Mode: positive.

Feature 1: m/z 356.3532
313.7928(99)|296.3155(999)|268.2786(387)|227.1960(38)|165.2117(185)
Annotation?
Composition C22H46NO2+; not identified further. Some main peaks are unassigned, so the spectrum may be mixed. tR 16.6 min.

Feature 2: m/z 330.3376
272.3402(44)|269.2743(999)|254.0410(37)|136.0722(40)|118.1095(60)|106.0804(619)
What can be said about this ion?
Ion formula probably C20H44NO2+. Some main peaks are unassigned, so the spectrum may be mixed. tR 16.6 min.

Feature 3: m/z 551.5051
551.5059(999) C35H67O4+ (precursor)|495.2667(29)|239.2381(282) C16H31O+|221.2277(50) C16H29+|211.2057(24) C14H27O+|165.1644(17) C12H21+|151.1480(25) C11H19+|137.1331(69) C10H17+|125.1334(27) C9H17+|123.1174(140) C9H15+|111.1174(45) C8H15+|109.1016(260) C8H13+|99.1166(17) C7H15+|97.1016(130) C7H13+|95.0859(361) C7H11+
What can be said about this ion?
Composition C35H67O4+; not identified further. Class: Glycerolipids. tR 16.6 min.

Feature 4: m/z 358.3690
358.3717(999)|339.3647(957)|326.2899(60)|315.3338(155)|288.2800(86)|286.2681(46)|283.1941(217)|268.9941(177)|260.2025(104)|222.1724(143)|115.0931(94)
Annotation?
Composition C22H48NO2+; not identified further. A better scan would help confirm this. tR 16.7 min.

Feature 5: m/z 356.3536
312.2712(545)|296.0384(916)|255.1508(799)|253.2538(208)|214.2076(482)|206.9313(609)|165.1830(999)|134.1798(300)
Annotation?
Ion formula probably C22H46NO2+. tR 16.7 min.

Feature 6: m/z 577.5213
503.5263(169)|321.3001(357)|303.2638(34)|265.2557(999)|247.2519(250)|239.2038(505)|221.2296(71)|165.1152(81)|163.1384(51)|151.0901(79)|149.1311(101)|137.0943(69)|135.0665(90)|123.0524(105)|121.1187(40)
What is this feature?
Ion formula probably C37H69O4+. A better scan would help confirm this. Some main peaks are unassigned, so the spectrum may be mixed. tR 16.7 min.

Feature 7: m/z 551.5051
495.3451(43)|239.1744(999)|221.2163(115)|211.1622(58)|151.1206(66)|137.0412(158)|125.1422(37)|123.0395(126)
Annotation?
Ion formula probably C35H67O4+. A better scan would help confirm this. Some main peaks are unassigned, so the spectrum may be mixed. tR 16.8 min.

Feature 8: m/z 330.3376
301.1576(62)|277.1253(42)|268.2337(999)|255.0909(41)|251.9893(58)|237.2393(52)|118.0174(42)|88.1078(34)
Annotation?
Ion formula probably C20H44NO2+. Some main peaks are unassigned, so the spectrum may be mixed. tR 16.8 min.

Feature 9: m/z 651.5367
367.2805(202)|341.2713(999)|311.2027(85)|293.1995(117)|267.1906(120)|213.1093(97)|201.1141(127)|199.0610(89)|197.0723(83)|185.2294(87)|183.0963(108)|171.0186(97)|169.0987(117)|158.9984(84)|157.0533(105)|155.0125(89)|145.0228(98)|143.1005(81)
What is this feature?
Ion formula probably C43H71O4+. A better scan would help confirm this. tR 16.8 min.

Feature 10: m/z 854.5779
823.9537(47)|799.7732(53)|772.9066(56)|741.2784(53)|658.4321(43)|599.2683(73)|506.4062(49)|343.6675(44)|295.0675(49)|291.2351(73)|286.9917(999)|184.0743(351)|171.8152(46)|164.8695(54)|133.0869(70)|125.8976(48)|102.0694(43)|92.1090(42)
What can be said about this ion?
Ion formula probably C43H85NO13P+. A better scan would help confirm this. tR 16.8 min.

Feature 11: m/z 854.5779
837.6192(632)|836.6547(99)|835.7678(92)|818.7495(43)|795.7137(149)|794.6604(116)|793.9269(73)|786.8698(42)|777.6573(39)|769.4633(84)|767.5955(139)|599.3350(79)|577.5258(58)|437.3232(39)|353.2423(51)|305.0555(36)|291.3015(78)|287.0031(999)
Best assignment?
Ion C43H85NO13P+, likely [M+NH4]+ of C43H81O13P; structure open. tR 16.8 min.

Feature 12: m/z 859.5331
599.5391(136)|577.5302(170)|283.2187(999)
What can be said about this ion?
Ion C43H81NaO13P+, likely [M+Na]+ of C43H81O13P; structure open. A better scan would help confirm this. tR 16.8 min.

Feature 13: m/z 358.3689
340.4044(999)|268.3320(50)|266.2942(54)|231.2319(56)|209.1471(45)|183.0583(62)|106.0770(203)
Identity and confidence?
Composition C22H48NO2+; not identified further. Some main peaks are unassigned, so the spectrum may be mixed. tR 16.8 min.

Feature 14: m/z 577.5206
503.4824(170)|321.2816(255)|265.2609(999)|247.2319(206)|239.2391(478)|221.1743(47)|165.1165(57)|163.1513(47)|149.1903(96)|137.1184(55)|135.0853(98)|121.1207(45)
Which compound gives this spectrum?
Ion formula probably C37H69O4+. Some main peaks are unassigned, so the spectrum may be mixed. tR 16.9 min.

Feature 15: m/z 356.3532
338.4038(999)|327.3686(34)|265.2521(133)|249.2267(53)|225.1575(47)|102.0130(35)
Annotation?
Composition C22H46NO2+; not identified further. Some main peaks are unassigned, so the spectrum may be mixed. tR 16.9 min.

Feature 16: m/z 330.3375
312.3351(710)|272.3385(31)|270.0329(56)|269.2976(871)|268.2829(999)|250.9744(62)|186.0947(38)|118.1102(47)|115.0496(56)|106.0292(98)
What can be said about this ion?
Ion formula probably C20H44NO2+. A better scan would help confirm this. Some main peaks are unassigned, so the spectrum may be mixed. tR 16.9 min.

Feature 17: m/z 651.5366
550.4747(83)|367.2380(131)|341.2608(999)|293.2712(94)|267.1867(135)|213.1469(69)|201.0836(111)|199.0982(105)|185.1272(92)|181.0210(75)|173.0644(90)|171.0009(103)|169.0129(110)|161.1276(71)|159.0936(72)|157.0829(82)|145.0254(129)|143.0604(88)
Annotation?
Composition C43H71O4+; not identified further. A better scan would help confirm this. Some main peaks are unassigned, so the spectrum may be mixed. tR 16.9 min.

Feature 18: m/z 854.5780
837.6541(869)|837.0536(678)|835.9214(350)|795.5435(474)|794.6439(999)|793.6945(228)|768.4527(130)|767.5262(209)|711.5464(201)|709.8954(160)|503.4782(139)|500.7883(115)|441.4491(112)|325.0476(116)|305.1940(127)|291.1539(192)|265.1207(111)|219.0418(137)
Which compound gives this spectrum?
Ion formula probably C43H85NO13P+. A better scan would help confirm this. tR 17.0 min.

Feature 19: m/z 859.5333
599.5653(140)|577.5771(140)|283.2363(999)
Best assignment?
Ion formula probably C43H81NaO13P+. A better scan would help confirm this. Some main peaks are unassigned, so the spectrum may be mixed. tR 17.0 min.

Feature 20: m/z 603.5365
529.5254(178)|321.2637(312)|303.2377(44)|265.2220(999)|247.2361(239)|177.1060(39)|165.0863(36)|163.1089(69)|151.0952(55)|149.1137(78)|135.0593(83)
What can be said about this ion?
Ion formula probably C39H71O4+. A better scan would help confirm this. Some main peaks are unassigned, so the spectrum may be mixed. tR 17.0 min.

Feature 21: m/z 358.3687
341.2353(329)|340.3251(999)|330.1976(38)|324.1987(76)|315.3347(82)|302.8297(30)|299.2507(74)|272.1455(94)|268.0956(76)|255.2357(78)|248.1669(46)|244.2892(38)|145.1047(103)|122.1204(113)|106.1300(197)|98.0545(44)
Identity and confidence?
Ion formula probably C22H48NO2+. tR 17.0 min.

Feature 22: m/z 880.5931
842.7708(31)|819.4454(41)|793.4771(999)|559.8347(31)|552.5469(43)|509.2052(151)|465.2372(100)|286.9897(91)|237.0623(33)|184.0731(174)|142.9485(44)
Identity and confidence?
Ion formula probably C45H87NO13P+. A better scan would help confirm this. tR 17.0 min.

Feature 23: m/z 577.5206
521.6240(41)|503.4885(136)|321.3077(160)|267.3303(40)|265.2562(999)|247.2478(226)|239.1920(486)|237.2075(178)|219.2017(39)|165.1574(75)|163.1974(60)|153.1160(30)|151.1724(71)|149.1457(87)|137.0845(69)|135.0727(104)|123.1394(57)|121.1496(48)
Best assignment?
Composition C37H69O4+; not identified further. A better scan would help confirm this. Some main peaks are unassigned, so the spectrum may be mixed. tR 17.0 min.

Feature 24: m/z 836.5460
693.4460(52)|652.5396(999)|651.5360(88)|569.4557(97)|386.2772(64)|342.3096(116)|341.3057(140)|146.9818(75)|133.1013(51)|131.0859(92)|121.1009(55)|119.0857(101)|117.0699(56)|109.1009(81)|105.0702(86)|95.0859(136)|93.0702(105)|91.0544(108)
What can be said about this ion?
Composition C46H79NO10P+; not identified further. tR 17.0 min.

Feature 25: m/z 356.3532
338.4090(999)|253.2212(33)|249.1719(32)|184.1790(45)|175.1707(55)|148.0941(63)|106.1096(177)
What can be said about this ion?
Composition C22H46NO2+; not identified further. Some main peaks are unassigned, so the spectrum may be mixed. tR 17.0 min.

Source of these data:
Species: Homo sapiens
MS platform: LTQ Orbitrap Velos
This injection: strain: HEK293T; material: cells; time: 48 h; treatment: viral protein S plasmid
Project: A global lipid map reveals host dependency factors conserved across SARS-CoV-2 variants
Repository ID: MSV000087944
